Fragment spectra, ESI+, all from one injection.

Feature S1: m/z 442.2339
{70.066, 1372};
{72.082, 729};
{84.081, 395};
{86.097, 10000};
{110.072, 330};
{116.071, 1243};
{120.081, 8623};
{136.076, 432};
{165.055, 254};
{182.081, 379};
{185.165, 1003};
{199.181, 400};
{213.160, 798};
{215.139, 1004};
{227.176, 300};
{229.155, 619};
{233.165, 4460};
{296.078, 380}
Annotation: Ion C24H32N3O5+, likely [M+H]+ of C24H31N3O5; structure open. Retention 562 s.
Peaks:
  m/z 70.066 C4H8N+
  m/z 72.082 C4H10N+
  m/z 86.097 C5H12N+
  m/z 116.071 C5H10NO2+
  m/z 120.081 C8H10N+
  m/z 136.076 C8H10NO+
  m/z 185.165 C10H21N2O+
  m/z 199.181 C11H23N2O+
  m/z 213.160 C11H21N2O2+
  m/z 215.139 C10H19N2O3+
  m/z 229.155 C11H21N2O3+
  m/z 233.165 C14H21N2O+
Candidates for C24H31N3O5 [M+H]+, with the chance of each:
  Ile-Phe-Tyr, CCC(C)C(N)C(=O)NC(Cc1ccccc1)C(=O)NC(Cc1ccc(O)cc1)C(=O)O, p=20%
  none of these, p=80%

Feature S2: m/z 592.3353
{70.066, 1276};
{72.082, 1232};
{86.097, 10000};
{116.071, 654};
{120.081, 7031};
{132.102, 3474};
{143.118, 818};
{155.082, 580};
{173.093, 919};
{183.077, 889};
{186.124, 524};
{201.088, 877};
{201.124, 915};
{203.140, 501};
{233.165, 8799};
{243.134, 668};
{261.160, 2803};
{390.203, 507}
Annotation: Ion C29H46N5O8+, likely [M+H]+ of C29H45N5O8; structure open. Retention 574 s.
Peaks:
  m/z 70.066 C4H8N+
  m/z 72.082 C4H10N+
  m/z 86.097 C5H12N+
  m/z 116.071 C5H10NO2+
  m/z 120.081 C8H10N+
  m/z 132.102 C6H14NO2+
  m/z 143.118 C7H15N2O+
  m/z 155.082 C7H11N2O2+
  m/z 173.093 C7H13N2O3+
  m/z 183.077 C8H11N2O3+
  m/z 186.124 C8H16N3O2+
  m/z 201.088 C8H13N2O4+
  m/z 201.124 C9H17N2O3+
  m/z 203.140 C9H19N2O3+
  m/z 233.165 C14H21N2O+
  m/z 243.134 C11H19N2O4+
  m/z 261.160 C15H21N2O2+
  m/z 390.203 C20H28N3O5+

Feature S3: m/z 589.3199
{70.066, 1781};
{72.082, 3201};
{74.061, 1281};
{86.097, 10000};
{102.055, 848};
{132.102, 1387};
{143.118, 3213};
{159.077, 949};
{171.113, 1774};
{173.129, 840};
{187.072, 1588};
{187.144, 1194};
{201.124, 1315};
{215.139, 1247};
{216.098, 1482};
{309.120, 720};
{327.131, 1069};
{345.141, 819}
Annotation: Ion formula probably C25H45N6O10+. This ion alone may not settle the call. Retention 554 s.
Peaks:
  m/z 70.066 C4H8N+
  m/z 72.082 C4H10N+
  m/z 74.061 C3H8NO+
  m/z 86.097 C5H12N+
  m/z 102.055 C4H8NO2+
  m/z 132.102 C6H14NO2+
  m/z 143.118 C7H15N2O+
  m/z 159.077 C6H11N2O3+
  m/z 171.113 C8H15N2O2+
  m/z 173.129 C8H17N2O2+
  m/z 187.072 C7H11N2O4+
  m/z 187.144 C9H19N2O2+
  m/z 201.124 C9H17N2O3+
  m/z 215.139 C10H19N2O3+
  m/z 216.098 C8H14N3O4+
  m/z 345.141 C13H21N4O7+

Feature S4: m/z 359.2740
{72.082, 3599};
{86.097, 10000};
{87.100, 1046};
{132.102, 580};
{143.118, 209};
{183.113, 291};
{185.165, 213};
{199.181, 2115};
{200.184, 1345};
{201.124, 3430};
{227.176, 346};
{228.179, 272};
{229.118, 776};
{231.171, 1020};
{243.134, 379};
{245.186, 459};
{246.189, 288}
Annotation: Ion C18H36N3O4+, likely [M+H]+ of C18H35N3O4; structure open. What was isolated is the M+1 isotope of that ion. Retention 573 s.

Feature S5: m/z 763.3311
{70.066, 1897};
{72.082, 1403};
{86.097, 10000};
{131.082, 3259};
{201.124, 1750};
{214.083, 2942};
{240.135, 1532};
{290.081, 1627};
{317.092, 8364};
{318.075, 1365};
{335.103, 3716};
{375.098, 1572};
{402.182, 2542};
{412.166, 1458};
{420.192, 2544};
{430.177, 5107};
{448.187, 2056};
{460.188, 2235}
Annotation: By mass alone: 131.082 C5H11N2O2+, 86.097 C5H12N+, 72.082 C4H10N+, 70.066 C4H8N+. Formula: undetermined. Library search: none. Retention 567 s.

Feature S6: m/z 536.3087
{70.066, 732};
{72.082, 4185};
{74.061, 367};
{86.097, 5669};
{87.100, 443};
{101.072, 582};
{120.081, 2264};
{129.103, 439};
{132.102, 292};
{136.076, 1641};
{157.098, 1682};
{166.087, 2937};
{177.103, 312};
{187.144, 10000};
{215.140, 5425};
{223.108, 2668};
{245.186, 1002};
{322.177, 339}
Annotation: Ion C26H42N5O7+, likely [M+H]+ of C26H41N5O7; structure open. Retention 576 s.
Peaks:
  m/z 70.066 C4H8N+
  m/z 72.082 C4H10N+
  m/z 86.097 C5H12N+
  m/z 101.072 C4H9N2O+
  m/z 120.081 C8H10N+
  m/z 129.103 C6H13N2O+
  m/z 136.076 C8H10NO+
  m/z 157.098 C7H13N2O2+
  m/z 166.087 C9H12NO2+
  m/z 187.144 C9H19N2O2+
  m/z 215.140 C10H19N2O3+
  m/z 223.108 C11H15N2O3+
  m/z 245.186 C12H25N2O3+

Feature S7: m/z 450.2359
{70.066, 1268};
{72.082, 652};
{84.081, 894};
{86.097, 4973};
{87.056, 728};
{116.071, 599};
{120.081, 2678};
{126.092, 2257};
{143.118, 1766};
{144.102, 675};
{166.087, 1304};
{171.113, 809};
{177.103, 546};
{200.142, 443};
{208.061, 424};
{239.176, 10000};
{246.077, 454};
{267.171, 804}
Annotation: Ion C21H32N5O6+, likely [M+H]+ of C21H31N5O6; structure open. Class: Polypeptides. Retention 564 s.
Peaks:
  m/z 70.066 C4H8N+
  m/z 72.082 C4H10N+
  m/z 84.081 C5H10N+
  m/z 86.097 C5H12N+
  m/z 87.056 C3H7N2O+
  m/z 116.071 C5H10NO2+
  m/z 120.081 C8H10N+
  m/z 126.092 C7H12NO+
  m/z 143.118 C7H15N2O+
  m/z 144.102 C7H14NO2+
  m/z 166.087 C9H12NO2+
  m/z 171.113 C8H15N2O2+
  m/z 177.103 C10H13N2O+
  m/z 208.061 C10H10NO4+
  m/z 239.176 C13H23N2O2+
  m/z 246.077 C13H12NO4+
  m/z 267.171 C14H23N2O3+

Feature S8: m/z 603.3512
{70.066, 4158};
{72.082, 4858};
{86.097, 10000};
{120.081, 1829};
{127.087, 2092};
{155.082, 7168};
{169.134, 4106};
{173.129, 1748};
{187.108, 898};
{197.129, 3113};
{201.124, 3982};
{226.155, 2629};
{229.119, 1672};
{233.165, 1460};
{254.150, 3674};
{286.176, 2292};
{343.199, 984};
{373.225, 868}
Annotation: By mass alone: 120.081 C8H10N+, 86.097 C5H12N+, 72.082 C4H10N+, 70.066 C4H8N+. Formula: undetermined. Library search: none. Retention 567 s.

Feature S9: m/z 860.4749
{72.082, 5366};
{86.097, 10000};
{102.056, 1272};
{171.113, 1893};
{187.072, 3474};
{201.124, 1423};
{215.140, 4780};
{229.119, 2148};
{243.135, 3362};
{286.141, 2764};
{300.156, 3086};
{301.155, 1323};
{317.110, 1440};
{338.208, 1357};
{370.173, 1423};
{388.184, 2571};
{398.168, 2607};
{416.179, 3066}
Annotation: Ion formula probably C42H66N7O12+. This ion alone may not settle the call. Retention 574 s.
Peaks:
  m/z 72.082 C4H10N+
  m/z 86.097 C5H12N+
  m/z 102.056 C4H8NO2+
  m/z 171.113 C8H15N2O2+
  m/z 187.072 C7H11N2O4+
  m/z 201.124 C9H17N2O3+
  m/z 215.140 C10H19N2O3+
  m/z 229.119 C10H17N2O4+
  m/z 243.135 C11H19N2O4+
  m/z 286.141 C12H20N3O5+
  m/z 300.156 C13H22N3O5+
  m/z 301.155 C17H21N2O3+
  m/z 338.208 C17H28N3O4+

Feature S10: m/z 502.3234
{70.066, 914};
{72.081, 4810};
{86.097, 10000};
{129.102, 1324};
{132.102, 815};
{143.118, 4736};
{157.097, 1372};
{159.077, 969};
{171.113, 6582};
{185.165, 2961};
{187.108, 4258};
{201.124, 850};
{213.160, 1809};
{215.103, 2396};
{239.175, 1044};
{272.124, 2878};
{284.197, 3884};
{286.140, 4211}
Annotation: Ion C23H44N5O7+, likely [M+H]+ of C23H43N5O7; structure open. Retention 556 s.
Peaks:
  m/z 70.066 C4H8N+
  m/z 72.081 C4H10N+
  m/z 86.097 C5H12N+
  m/z 129.102 C6H13N2O+
  m/z 132.102 C6H14NO2+
  m/z 143.118 C7H15N2O+
  m/z 157.097 C7H13N2O2+
  m/z 159.077 C6H11N2O3+
  m/z 171.113 C8H15N2O2+
  m/z 185.165 C10H21N2O+
  m/z 187.108 C8H15N2O3+
  m/z 201.124 C9H17N2O3+
  m/z 213.160 C11H21N2O2+
  m/z 215.103 C9H15N2O4+
  m/z 272.124 C11H18N3O5+
  m/z 284.197 C14H26N3O3+
  m/z 286.140 C12H20N3O5+

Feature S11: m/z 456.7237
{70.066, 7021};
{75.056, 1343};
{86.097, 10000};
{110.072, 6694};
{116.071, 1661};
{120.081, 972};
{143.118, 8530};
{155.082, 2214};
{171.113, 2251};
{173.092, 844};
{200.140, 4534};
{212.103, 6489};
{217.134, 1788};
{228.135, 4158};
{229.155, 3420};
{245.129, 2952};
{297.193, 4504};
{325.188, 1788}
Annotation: By mass alone: 173.092 C7H13N2O3+, 120.081 C8H10N+, 116.071 C5H10NO2+, 110.072 C5H8N3+, 86.097 C5H12N+, 75.056 C2H7N2O+, 70.066 C4H8N+. Formula: undetermined. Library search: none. Retention 557 s.

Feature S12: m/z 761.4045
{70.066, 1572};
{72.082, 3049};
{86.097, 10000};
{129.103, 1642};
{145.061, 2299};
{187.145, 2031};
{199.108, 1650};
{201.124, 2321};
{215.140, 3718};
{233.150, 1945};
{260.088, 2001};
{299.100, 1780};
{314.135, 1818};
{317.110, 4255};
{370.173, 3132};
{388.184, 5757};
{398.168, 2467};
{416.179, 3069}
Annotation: By mass alone: 145.061 C5H9N2O3+, 86.097 C5H12N+, 72.082 C4H10N+, 70.066 C4H8N+. Formula: undetermined. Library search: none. Retention 571 s.

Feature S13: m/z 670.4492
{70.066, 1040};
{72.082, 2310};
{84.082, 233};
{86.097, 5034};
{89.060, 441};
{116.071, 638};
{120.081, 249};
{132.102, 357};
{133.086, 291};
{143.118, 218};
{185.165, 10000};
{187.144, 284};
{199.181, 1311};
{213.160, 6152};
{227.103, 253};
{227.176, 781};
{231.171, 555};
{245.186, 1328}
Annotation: By mass alone: 116.071 C5H10NO2+, 86.097 C5H12N+, 72.082 C4H10N+, 70.066 C4H8N+. Formula: undetermined. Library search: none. Retention 560 s.

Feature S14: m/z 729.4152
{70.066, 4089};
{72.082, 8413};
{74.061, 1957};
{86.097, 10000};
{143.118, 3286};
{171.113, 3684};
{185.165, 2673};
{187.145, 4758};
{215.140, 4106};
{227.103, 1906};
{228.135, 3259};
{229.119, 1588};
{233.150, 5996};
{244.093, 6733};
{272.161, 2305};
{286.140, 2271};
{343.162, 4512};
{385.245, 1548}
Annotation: By mass alone: 86.097 C5H12N+, 74.061 C3H8NO+, 72.082 C4H10N+, 70.066 C4H8N+. Formula: undetermined. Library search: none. Retention 560 s.

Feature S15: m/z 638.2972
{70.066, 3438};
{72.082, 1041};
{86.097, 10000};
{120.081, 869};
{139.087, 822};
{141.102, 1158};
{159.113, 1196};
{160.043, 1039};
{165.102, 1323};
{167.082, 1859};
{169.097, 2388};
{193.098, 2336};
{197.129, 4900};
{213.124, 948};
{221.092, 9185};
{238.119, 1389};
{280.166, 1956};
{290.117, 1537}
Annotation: By mass alone: 120.081 C8H10N+, 86.097 C5H12N+, 72.082 C4H10N+, 70.066 C4H8N+. Formula: undetermined. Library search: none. Retention 563 s.

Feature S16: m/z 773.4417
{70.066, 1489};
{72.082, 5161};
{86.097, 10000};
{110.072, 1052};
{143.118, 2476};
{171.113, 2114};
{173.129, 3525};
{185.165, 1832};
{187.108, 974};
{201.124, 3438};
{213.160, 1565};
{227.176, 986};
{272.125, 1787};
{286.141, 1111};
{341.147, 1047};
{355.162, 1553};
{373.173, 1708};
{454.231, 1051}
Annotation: By mass alone: 110.072 C5H8N3+, 86.097 C5H12N+, 72.082 C4H10N+, 70.066 C4H8N+. Formula: undetermined. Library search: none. Retention 574 s.

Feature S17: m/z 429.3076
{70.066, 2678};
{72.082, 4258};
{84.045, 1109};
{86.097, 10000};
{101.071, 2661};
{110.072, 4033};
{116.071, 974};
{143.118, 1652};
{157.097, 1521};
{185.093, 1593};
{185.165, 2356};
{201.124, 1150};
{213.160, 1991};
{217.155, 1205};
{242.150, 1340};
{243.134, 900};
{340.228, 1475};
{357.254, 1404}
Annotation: Ion formula probably C21H41N4O5+. The call may need more than this one scan. Retention 557 s.
Peaks:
  m/z 70.066 C4H8N+
  m/z 72.082 C4H10N+
  m/z 84.045 C4H6NO+
  m/z 86.097 C5H12N+
  m/z 101.071 C4H9N2O+
  m/z 110.072 C5H8N3+
  m/z 116.071 C5H10NO2+
  m/z 143.118 C7H15N2O+
  m/z 157.097 C7H13N2O2+
  m/z 185.093 C8H13N2O3+
  m/z 185.165 C10H21N2O+
  m/z 201.124 C9H17N2O3+
  m/z 213.160 C11H21N2O2+
  m/z 217.155 C10H21N2O3+
  m/z 242.150 C11H20N3O3+
  m/z 243.134 C11H19N2O4+

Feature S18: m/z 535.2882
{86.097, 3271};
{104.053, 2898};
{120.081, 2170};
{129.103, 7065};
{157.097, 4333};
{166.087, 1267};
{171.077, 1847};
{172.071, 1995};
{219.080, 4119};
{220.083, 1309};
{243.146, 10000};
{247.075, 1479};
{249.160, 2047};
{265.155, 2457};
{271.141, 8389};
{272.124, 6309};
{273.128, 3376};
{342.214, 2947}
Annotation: By mass alone: 171.077 C7H11N2O3+, 120.081 C8H10N+, 86.097 C5H12N+. Formula: undetermined. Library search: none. Retention 565 s.

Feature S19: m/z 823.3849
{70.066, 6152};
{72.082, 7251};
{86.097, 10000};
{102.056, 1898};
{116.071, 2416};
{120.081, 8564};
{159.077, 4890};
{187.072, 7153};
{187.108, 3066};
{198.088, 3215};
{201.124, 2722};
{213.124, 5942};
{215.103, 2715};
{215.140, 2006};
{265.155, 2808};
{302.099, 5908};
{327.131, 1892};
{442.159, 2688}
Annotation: By mass alone: 159.077 C6H11N2O3+, 120.081 C8H10N+, 116.071 C5H10NO2+, 102.056 C4H8NO2+, 86.097 C5H12N+, 72.082 C4H10N+, 70.066 C4H8N+. Formula: undetermined. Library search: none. Retention 568 s.

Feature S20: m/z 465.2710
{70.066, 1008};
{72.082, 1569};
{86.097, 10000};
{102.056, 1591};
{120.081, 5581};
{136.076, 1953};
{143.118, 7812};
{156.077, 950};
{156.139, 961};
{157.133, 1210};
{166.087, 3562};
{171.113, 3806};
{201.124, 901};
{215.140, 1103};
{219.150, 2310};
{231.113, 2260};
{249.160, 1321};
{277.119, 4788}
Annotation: Ion C23H37N4O6+, likely [M+H]+ of C23H36N4O6; structure open. Class: Polypeptides. Retention 568 s.
Peaks:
  m/z 70.066 C4H8N+
  m/z 72.082 C4H10N+
  m/z 86.097 C5H12N+
  m/z 102.056 C4H8NO2+
  m/z 120.081 C8H10N+
  m/z 136.076 C8H10NO+
  m/z 143.118 C7H15N2O+
  m/z 156.077 C6H10N3O2+
  m/z 156.139 C9H18NO+
  m/z 166.087 C9H12NO2+
  m/z 171.113 C8H15N2O2+
  m/z 201.124 C9H17N2O3+
  m/z 215.140 C10H19N2O3+
  m/z 219.150 C13H19N2O+
  m/z 231.113 C13H15N2O2+
  m/z 249.160 C14H21N2O2+
  m/z 277.119 C14H17N2O4+

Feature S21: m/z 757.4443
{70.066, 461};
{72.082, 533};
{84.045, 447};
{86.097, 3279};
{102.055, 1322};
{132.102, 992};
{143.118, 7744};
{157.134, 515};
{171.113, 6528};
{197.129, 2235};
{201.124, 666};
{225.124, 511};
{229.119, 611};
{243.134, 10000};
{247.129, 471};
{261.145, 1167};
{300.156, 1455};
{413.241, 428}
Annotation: By mass alone: 102.055 C4H8NO2+, 86.097 C5H12N+, 72.082 C4H10N+. Formula: undetermined. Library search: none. Retention 560 s.

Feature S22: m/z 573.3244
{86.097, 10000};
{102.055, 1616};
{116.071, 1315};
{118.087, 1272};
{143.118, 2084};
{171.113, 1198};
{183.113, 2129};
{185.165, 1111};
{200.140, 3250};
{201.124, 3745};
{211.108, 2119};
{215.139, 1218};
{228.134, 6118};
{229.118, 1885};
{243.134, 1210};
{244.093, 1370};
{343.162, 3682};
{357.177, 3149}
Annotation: Ion C25H45N6O9+, likely [M+H]+ of C25H44N6O9; structure open. A better scan would help confirm this. Retention 554 s.
Peaks:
  m/z 86.097 C5H12N+
  m/z 102.055 C4H8NO2+
  m/z 116.071 C5H10NO2+
  m/z 118.087 C5H12NO2+
  m/z 143.118 C7H15N2O+
  m/z 171.113 C8H15N2O2+
  m/z 183.113 C9H15N2O2+
  m/z 185.165 C10H21N2O+
  m/z 200.140 C9H18N3O2+
  m/z 201.124 C9H17N2O3+
  m/z 211.108 C10H15N2O3+
  m/z 215.139 C10H19N2O3+
  m/z 228.134 C10H18N3O3+
  m/z 229.118 C10H17N2O4+
  m/z 343.162 C14H23N4O6+
  m/z 357.177 C15H25N4O6+

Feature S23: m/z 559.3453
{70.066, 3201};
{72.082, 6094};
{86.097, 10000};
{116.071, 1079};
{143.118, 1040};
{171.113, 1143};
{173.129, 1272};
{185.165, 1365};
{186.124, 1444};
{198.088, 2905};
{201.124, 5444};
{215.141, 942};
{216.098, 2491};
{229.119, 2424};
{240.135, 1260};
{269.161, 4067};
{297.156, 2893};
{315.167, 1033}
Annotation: Ion C25H47N6O8+, likely [M+H]+ of C25H46N6O8; structure open. Retention 563 s.
Peaks:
  m/z 70.066 C4H8N+
  m/z 72.082 C4H10N+
  m/z 86.097 C5H12N+
  m/z 116.071 C5H10NO2+
  m/z 143.118 C7H15N2O+
  m/z 171.113 C8H15N2O2+
  m/z 173.129 C8H17N2O2+
  m/z 185.165 C10H21N2O+
  m/z 186.124 C8H16N3O2+
  m/z 198.088 C8H12N3O3+
  m/z 201.124 C9H17N2O3+
  m/z 215.141 C10H19N2O3+
  m/z 216.098 C8H14N3O4+
  m/z 229.119 C10H17N2O4+
  m/z 240.135 C11H18N3O3+
  m/z 315.167 C13H23N4O5+

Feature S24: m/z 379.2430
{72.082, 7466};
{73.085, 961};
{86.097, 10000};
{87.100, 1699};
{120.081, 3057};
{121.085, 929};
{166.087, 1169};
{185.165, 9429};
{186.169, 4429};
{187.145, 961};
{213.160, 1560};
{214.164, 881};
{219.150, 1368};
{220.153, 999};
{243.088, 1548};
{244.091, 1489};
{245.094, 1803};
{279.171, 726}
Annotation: Ion formula probably C20H32N3O4+. What was isolated is the M+1 isotope of that ion. Retention 576 s.

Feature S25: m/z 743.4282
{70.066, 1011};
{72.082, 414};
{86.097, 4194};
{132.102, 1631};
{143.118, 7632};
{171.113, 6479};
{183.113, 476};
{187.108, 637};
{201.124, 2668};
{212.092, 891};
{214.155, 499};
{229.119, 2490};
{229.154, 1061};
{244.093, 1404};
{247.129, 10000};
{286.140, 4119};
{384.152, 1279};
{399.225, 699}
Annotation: By mass alone: 86.097 C5H12N+, 70.066 C4H8N+. Formula: undetermined. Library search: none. Retention 561 s.

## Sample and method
Organism: Mus musculus
Acquired on: Q-Exactive
Study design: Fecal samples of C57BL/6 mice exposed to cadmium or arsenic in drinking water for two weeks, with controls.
Time: 2 weeks exposure
Medium: drinking water
Method: nanoLC Q-Exactive positive DDA
Strain: C57BL/6
Material: feces
Data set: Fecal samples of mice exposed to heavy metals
